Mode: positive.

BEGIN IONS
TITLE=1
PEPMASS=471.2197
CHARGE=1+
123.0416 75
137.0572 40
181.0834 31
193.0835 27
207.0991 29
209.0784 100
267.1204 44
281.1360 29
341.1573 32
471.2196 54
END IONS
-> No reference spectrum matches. Candidate ion formulas, none certain: C21H36NaO10+ 0.34. RT = 8.2 min

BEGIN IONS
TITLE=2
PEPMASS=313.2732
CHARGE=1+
109.1012 13 C8H13+
123.0414 4
123.0803 4
123.1168 7 C9H15+
181.0835 14
183.0627 6
209.0783 4
255.1201 4
257.2475 5 C16H33O2+
313.2736 100 C19H37O3+ (precursor)
END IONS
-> Composition C19H37O3+; not identified further. (p = 0.92). RT = 8.2 min

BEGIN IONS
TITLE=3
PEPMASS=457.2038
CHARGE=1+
121.0623 20 C6H10NaO+
123.0416 100 C5H8NaO2+
123.0803 15
137.0572 73 C6H10NaO2+
181.0835 22 C8H14NaO3+
193.0836 18 C9H14NaO3+
197.0783 31 C8H14NaO4+
209.0782 16 C9H14NaO4+
267.1203 19 C12H20NaO5+
457.2050 17 C20H34NaO10+ (precursor)
END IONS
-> Ion C20H34NaO10+, likely [M+Na]+ of C20H34O10; structure open. (p = 0.83). RT = 8.4 min

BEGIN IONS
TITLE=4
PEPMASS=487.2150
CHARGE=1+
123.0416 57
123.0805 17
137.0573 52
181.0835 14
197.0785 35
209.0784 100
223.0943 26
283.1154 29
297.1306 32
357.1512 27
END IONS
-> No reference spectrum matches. Candidate ion formulas, none certain: C21H36NaO11+ 0.47. RT = 8.2 min

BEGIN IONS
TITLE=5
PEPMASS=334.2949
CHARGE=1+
101.0598 9 C5H9O2+
109.1012 15 C8H13+
111.1168 13 C8H15+
113.0597 11 C6H9O2+
115.0754 13 C6H11O2+
123.1167 11 C9H15+
293.1360 17
293.1720 11
299.2581 100 C18H35O3+
300.2612 13
END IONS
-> Tentatively the lipid MG 15:0 (C18H36O4, [M+NH4]+). (p = 0.64). RT = 8.0 min

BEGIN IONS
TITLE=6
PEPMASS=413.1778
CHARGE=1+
123.0416 87 C5H8NaO2+
137.0573 30 C6H10NaO2+
179.0678 11 C8H12NaO3+
209.0784 100 C9H14NaO4+
223.0940 65 C10H16NaO4+
251.0888 15 C11H16NaO5+
253.1047 11 C11H18NaO5+
283.1150 41 C12H20NaO6+
339.1414 11 C15H24NaO7+
413.1777 36 C18H30NaO9+ (precursor)
END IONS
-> Ion C18H30NaO9+, likely [M+Na]+ of C18H30O9; structure open. (p = 0.83). RT = 8.2 min

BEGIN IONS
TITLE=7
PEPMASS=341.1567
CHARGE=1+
123.0415 10 C5H8NaO2+
123.0805 4
137.0573 8 C6H10NaO2+
181.0836 8 C8H14NaO3+
183.0627 22 C7H12NaO4+
193.0835 5 C9H14NaO3+
197.0785 4 C8H14NaO4+
209.0783 41 C9H14NaO4+
267.1204 6 C12H20NaO5+
341.1571 100 C15H26NaO7+ (precursor)
END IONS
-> Ion C15H26NaO7+, likely [M+Na]+ of C15H26O7; structure open. This scan alone may not settle the call. (p = 0.74). RT = 8.2 min

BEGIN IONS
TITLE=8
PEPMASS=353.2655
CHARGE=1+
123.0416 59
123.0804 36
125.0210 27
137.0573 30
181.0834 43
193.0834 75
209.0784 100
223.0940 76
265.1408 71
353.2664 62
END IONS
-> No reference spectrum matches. No formula scored well. RT = 8.2 min

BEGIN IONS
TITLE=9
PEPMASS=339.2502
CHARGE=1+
109.1012 43 C8H13+
121.1011 21 C9H13+
123.0804 23
123.1169 30 C9H15+
149.1326 21 C11H17+
151.1482 26 C11H19+
209.0784 100
265.1046 22
321.2785 45
339.2505 52 C18H36NaO4+ (precursor)
END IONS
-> Tentative composition C18H36NaO4+. Another ion of the same compound would help confirm this. (p = 0.86). RT = 8.0 min

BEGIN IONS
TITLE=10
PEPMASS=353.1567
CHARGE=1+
123.0416 24 C5H8NaO2+
123.0804 10
137.0572 11 C6H10NaO2+
181.0834 14 C8H14NaO3+
193.0834 25 C9H14NaO3+
209.0784 35 C9H14NaO4+
223.0940 25 C10H16NaO4+
265.1410 25 C13H22NaO4+
311.1100 13 C13H20NaO7+
353.1573 100 C16H26NaO7+ (precursor)
END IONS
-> Ion C16H26NaO7+, likely [M+Na]+ of C16H26O7; structure open. (p = 0.84). RT = 8.2 min

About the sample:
Species: Streptomyces sp.
Mass spectrometer: Q Exactive
Preparation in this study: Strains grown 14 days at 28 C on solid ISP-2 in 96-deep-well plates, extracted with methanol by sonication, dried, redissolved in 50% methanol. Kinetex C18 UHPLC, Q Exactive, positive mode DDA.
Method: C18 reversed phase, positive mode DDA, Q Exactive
Time: 14 days
Material: culture extract
Medium: ISP-2 agar
Extract: methanol
Study: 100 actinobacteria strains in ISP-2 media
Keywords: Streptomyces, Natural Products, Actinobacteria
